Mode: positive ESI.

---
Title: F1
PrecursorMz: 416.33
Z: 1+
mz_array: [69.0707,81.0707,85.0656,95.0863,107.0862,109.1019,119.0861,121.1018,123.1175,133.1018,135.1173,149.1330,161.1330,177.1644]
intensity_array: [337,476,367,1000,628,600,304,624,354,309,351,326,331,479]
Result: Low-mass fragments fit 119.0861 C9H11+, 109.1019 C8H13+, 107.0862 C8H11+, 95.0863 C7H11+, 85.0656 C5H9O+, 81.0707 C6H9+, 69.0707 C5H9+. Eluted at 425 s.

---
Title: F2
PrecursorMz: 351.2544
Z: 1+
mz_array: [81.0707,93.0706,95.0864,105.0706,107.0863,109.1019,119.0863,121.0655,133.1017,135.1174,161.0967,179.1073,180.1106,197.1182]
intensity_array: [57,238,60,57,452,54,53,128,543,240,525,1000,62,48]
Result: Low-mass fragments fit 119.0863 C9H11+, 109.1019 C8H13+, 107.0863 C8H11+, 105.0706 C8H9+, 95.0864 C7H11+, 93.0706 C7H9+, 81.0707 C6H9+. Eluted at 425 s.

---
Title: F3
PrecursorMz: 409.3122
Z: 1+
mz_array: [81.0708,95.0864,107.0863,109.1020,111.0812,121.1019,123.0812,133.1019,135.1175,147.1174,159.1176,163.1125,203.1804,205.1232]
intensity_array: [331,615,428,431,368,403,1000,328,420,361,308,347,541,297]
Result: Low-mass fragments fit 123.0812 C8H11O+, 111.0812 C7H11O+, 109.1020 C8H13+, 107.0863 C8H11+, 95.0864 C7H11+, 81.0708 C6H9+. Eluted at 426 s.

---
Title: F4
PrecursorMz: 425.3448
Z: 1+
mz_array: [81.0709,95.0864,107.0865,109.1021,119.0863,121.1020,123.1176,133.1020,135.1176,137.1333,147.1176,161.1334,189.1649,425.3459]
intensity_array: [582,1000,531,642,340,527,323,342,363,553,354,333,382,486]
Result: Low-mass fragments fit 137.1333 C10H17+, 119.0863 C9H11+, 109.1021 C8H13+, 107.0865 C8H11+, 95.0864 C7H11+, 81.0709 C6H9+. Eluted at 430 s.

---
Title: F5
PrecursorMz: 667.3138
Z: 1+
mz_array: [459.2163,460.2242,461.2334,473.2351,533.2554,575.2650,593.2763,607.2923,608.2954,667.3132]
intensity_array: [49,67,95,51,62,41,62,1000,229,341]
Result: No annotation. Eluted at 435 s.

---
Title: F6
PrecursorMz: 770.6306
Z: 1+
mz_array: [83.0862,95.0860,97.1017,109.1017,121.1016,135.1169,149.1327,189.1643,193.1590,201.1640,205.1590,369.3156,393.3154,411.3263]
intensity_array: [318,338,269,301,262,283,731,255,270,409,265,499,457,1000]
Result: Low-mass fragments fit 109.1017 C8H13+, 97.1017 C7H13+, 95.0860 C7H11+, 83.0862 C6H11+. Eluted at 437 s.

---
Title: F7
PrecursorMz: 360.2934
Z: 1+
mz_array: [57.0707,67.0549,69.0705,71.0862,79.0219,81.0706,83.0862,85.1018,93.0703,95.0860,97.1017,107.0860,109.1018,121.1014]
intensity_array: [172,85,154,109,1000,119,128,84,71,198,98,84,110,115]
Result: Low-mass fragments fit 109.1018 C8H13+, 107.0860 C8H11+, 97.1017 C7H13+, 95.0860 C7H11+, 93.0703 C7H9+, 85.1018 C6H13+, 83.0862 C6H11+, 81.0706 C6H9+, 71.0862 C5H11+, 69.0705 C5H9+, 67.0549 C5H7+, 57.0707 C4H9+. Eluted at 437 s.

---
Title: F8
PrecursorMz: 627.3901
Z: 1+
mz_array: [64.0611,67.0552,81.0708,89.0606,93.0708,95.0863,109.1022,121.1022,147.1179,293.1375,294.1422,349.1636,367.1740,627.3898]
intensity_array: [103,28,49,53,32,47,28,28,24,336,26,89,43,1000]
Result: Low-mass fragments fit 109.1022 C8H13+, 95.0863 C7H11+, 93.0708 C7H9+, 89.0606 C4H9O2+, 81.0708 C6H9+, 67.0552 C5H7+. Possible markers: 89.0606 (polyethylene glycol unit). Eluted at 442 s.

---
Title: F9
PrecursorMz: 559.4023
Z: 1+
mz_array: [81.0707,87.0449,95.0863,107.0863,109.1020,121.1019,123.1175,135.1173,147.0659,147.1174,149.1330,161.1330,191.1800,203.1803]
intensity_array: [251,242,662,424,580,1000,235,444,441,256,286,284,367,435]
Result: Low-mass fragments fit 109.1020 C8H13+, 107.0863 C8H11+, 95.0863 C7H11+, 87.0449 C4H7O2+, 81.0707 C6H9+. Eluted at 448 s.

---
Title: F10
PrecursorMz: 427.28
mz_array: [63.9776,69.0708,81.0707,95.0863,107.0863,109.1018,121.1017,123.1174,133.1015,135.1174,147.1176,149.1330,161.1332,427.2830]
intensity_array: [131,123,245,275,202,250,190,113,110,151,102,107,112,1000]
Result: Low-mass fragments fit 109.1018 C8H13+, 107.0863 C8H11+, 95.0863 C7H11+, 81.0707 C6H9+, 69.0708 C5H9+. Eluted at 449 s.

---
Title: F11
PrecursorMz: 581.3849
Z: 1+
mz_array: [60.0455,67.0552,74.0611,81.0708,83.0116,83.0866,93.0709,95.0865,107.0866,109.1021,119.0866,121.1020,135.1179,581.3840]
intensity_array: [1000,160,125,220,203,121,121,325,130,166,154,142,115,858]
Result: Low-mass fragments fit 119.0866 C9H11+, 109.1021 C8H13+, 107.0866 C8H11+, 95.0865 C7H11+, 93.0709 C7H9+, 83.0866 C6H11+, 81.0708 C6H9+, 74.0611 C3H8NO+, 67.0552 C5H7+, 60.0455 C2H6NO+. Eluted at 449 s.

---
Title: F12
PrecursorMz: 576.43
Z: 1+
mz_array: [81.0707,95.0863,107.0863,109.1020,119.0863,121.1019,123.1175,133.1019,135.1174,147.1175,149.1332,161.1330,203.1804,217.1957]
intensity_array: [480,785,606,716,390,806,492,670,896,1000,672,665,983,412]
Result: Low-mass fragments fit 119.0863 C9H11+, 109.1020 C8H13+, 107.0863 C8H11+, 95.0863 C7H11+, 81.0707 C6H9+. Eluted at 450 s.

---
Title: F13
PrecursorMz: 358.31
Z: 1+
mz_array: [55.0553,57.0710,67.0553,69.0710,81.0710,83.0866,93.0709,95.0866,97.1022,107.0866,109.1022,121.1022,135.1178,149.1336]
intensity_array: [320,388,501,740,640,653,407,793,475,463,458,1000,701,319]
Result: Low-mass fragments fit 109.1022 C8H13+, 107.0866 C8H11+, 97.1022 C7H13+, 95.0866 C7H11+, 93.0709 C7H9+, 83.0866 C6H11+, 81.0710 C6H9+, 69.0710 C5H9+, 67.0553 C5H7+, 57.0710 C4H9+, 55.0553 C4H7+. Eluted at 451 s.

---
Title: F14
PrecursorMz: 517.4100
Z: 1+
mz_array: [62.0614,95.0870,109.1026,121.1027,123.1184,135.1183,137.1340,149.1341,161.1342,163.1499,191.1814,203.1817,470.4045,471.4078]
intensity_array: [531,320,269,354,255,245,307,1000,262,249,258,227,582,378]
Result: Low-mass fragments fit 109.1026 C8H13+. Eluted at 451 s.

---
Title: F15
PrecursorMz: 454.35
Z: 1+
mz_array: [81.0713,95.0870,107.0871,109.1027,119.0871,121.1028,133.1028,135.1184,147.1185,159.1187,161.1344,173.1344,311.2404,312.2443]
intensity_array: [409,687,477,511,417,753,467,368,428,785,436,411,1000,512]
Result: Unknown. Eluted at 452 s.

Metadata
Source: Euphorbiaceae
Mass spectrometer: Q-Exactive Plus
Study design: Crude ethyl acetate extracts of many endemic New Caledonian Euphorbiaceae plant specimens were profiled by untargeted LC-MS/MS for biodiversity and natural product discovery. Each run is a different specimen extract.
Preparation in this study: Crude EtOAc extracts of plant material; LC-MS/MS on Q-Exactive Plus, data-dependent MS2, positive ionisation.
Material: plant crude extract
Setting: New Caledonia
Extract: ethyl acetate
Method: Q-Exactive Plus, ddMS2, positive mode
Data set: New Caledonian Euphorbiaceae part2
